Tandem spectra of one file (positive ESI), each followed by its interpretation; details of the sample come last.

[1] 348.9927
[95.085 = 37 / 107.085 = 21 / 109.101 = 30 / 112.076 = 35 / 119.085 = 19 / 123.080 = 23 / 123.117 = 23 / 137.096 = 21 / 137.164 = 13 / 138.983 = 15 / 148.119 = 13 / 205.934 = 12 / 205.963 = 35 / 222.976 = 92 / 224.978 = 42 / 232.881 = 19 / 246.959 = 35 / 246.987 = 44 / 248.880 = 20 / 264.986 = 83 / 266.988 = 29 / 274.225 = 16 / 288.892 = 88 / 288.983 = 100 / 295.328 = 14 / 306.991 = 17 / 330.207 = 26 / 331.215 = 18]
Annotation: Reads as inorganic or metal-containing ion. Estimated probability 0.80. Eluted at 5142 s.

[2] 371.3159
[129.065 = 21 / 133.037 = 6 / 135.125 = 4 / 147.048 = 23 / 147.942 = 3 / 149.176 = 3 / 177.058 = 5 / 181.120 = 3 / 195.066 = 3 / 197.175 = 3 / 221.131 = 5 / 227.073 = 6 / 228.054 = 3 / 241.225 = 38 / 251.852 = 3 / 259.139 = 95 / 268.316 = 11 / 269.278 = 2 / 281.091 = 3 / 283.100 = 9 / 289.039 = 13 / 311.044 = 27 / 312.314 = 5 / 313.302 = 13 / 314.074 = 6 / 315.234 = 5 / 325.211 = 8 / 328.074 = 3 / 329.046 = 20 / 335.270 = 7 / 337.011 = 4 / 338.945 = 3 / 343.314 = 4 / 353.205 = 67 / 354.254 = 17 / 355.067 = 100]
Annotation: Ion formula C22H43O4+; adduct and structure open. A better scan would help confirm this. Some main peaks are unassigned, so the spectrum may be mixed. Eluted at 5144 s.

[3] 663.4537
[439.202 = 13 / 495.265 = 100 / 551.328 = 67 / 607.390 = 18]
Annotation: Likely Tris(2,4-di-tert-butylphenyl)phosphate, CC(C)(C)c1ccc(OP(=O)(Oc2ccc(C(C)(C)C)cc2C(C)(C)C)Oc2ccc(C(C)(C)C)cc2C(C)(C)C)c(C(C)(C)C)c1 (C42H63O4P, [M+H]+). Class: Organic phosphoric acids and derivatives. Estimated probability 0.80. Eluted at 5145 s.
Fragment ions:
607.390 = C38H56O4P+ (C4H8 lost)
551.328 = C34H48O4P+
495.265 = C30H40O4P+
439.202 = C26H32O4P+
Possible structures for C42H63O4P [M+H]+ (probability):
Tris(2,4-di-tert-butylphenyl)phosphate, CC(C)(C)c1ccc(OP(=O)(Oc2ccc(C(C)(C)C)cc2C(C)(C)C)Oc2ccc(C(C)(C)C)cc2C(C)(C)C)c(C(C)(C)C)c1, p=0.80
tris(3,5-ditert-butylphenyl) phosphate, CC(C)(C)c1cc(OP(=O)(Oc2cc(C(C)(C)C)cc(C(C)(C)C)c2)Oc2cc(C(C)(C)C)cc(C(C)(C)C)c2)cc(C(C)(C)C)c1, p=0.04
other, p=0.16

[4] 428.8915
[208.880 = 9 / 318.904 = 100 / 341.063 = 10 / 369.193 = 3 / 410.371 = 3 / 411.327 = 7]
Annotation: Ion formula C9H16Cl6O4P+; adduct and structure open. A better scan would help confirm this. Some main peaks are unassigned, so the spectrum may be mixed. Eluted at 5149 s.

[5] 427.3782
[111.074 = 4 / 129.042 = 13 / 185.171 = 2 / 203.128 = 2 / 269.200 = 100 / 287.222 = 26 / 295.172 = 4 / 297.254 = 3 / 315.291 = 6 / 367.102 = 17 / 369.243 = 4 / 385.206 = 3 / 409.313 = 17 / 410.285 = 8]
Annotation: Ion formula C26H51O4+; adduct and structure open. A better scan would help confirm this. Some main peaks are unassigned, so the spectrum may be mixed. Eluted at 5152 s.

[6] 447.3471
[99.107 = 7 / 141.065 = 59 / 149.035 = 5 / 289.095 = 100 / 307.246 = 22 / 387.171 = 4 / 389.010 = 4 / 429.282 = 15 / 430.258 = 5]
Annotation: Ion formula probably C28H47O4+. A better scan would help confirm this. Some main peaks are unassigned, so the spectrum may be mixed. Eluted at 5153 s.

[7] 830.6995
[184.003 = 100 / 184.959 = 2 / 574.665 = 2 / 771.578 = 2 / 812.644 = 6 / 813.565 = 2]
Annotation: Ion formula probably C48H97NO7P+. Eluted at 5154 s.

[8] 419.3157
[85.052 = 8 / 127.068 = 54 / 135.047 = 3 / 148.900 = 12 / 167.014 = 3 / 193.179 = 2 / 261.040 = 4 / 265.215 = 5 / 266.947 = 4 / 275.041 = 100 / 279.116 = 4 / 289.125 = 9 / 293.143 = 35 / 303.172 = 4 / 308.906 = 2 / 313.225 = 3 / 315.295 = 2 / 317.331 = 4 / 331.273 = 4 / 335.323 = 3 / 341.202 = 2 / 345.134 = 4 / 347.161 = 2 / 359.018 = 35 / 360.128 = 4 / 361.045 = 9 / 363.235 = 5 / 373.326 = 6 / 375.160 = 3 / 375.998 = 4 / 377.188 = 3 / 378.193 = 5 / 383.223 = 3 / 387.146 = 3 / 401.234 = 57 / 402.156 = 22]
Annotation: Ion formula probably C26H43O4+. A better scan would help confirm this. Some main peaks are unassigned, so the spectrum may be mixed. Eluted at 5157 s.

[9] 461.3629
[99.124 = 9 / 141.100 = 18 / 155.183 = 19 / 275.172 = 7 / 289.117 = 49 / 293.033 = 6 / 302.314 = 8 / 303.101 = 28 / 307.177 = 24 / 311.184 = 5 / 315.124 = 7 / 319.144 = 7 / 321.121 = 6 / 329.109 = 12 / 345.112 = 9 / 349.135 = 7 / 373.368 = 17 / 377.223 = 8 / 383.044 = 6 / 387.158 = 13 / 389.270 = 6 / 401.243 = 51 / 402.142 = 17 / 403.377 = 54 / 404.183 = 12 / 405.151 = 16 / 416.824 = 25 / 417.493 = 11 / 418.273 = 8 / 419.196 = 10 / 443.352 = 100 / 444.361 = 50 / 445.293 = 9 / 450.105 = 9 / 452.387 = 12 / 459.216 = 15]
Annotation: Ion formula probably C29H49O4+. Eluted at 5158 s.

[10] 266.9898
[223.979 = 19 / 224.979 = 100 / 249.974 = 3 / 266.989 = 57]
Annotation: Reads as inorganic or metal-containing ion. Estimated probability 0.80. Eluted at 5161 s.

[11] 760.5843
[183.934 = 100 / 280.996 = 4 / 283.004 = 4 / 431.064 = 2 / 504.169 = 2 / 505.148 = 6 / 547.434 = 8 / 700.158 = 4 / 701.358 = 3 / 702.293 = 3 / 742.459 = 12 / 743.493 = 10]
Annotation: Ion formula probably C42H83NO8P+. Some main peaks are unassigned, so the spectrum may be mixed. Eluted at 5162 s.

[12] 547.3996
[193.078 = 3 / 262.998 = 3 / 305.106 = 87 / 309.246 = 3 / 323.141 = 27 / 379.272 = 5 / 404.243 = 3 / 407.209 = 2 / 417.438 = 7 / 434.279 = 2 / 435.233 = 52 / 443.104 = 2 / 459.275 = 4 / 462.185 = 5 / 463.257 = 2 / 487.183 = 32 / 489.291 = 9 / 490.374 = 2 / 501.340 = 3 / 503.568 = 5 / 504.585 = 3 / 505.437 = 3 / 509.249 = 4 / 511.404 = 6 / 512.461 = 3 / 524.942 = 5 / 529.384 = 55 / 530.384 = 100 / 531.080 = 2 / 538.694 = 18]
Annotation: Ion formula C33H55O6+; adduct and structure open. A better scan would help confirm this. Some main peaks are unassigned, so the spectrum may be mixed. Eluted at 5165 s.

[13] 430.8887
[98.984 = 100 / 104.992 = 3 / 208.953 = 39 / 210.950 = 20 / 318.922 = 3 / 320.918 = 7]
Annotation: Reads as inorganic or metal-containing ion. Estimated probability 0.80. Eluted at 5169 s.

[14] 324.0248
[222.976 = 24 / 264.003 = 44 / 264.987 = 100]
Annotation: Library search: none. Ranked ion formulas (unconfirmed): C8H16KNO8P+ 0.14. Mass differences fit C2H4O2 to 264.003. Eluted at 5170 s.

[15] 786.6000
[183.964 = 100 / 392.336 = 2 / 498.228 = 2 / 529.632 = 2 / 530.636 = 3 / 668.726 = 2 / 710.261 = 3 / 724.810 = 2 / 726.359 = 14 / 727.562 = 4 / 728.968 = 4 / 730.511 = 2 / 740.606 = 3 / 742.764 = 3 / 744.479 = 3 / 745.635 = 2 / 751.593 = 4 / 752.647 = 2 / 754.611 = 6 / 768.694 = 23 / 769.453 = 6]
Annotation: Ion formula probably C44H85NO8P+. Class: Glycerophospholipids. Estimated probability 0.74. Eluted at 5181 s.
Fragment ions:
183.964 = C2H3NO7P+

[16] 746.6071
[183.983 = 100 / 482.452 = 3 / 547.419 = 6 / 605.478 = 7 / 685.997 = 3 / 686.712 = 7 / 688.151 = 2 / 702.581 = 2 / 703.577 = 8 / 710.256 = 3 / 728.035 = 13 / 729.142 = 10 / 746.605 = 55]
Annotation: Ion formula probably C42H85NO7P+. A better scan would help confirm this. Some main peaks are unassigned, so the spectrum may be mixed. Eluted at 5186 s.

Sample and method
Source: Homo sapiens
Mass spectrometer: LTQ Orbitrap Velos
Study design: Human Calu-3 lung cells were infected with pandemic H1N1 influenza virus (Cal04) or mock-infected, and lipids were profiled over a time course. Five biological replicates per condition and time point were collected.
Time: 0 h
Extract: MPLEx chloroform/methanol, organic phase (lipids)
Material: cultured lung cells, lipid extract
Method: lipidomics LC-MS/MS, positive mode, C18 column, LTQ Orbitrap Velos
Strain: Calu-3
Treatment: mock infection
Data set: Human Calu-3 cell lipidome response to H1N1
